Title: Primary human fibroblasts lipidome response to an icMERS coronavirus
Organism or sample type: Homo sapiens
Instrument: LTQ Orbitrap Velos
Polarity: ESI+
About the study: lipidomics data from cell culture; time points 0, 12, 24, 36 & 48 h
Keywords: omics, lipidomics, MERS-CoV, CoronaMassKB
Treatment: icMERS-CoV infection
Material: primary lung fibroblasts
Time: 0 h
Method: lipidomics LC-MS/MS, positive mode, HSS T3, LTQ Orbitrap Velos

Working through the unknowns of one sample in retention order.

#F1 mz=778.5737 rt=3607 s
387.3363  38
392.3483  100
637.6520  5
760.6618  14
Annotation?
The ion is C45H81NO7P+. A better scan would help confirm this. Much of the strong signal is not assigned to this ion.

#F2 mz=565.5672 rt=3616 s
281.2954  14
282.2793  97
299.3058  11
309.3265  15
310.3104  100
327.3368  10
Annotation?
[M+H]+ of C36H72N2O2; a weak lead is N-[2-(hexadecanoylamino)ethyl]octadecanamide, CCCCCCCCCCCCCCCCCC(=O)NCCNC(=O)CCCCCCCCCCCCCCC or something close to it. Likely class: Fatty Acyls.
Assigned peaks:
  281.2954 C18H37N2+
  282.2793 C18H36NO+
  299.3058 C18H39N2O+
  309.3265 C20H41N2+
  310.3104 C20H40NO+
  327.3368 C20H43N2O+
Structure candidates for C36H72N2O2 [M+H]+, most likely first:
  N-[2-(hexadecanoylamino)ethyl]octadecanamide, CCCCCCCCCCCCCCCCCC(=O)NCCNC(=O)CCCCCCCCCCCCCCC: 0.47
  something else: 0.53

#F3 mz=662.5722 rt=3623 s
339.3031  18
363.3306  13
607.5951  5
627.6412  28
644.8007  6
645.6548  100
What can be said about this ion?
Reads as inorganic or metal-containing ion.
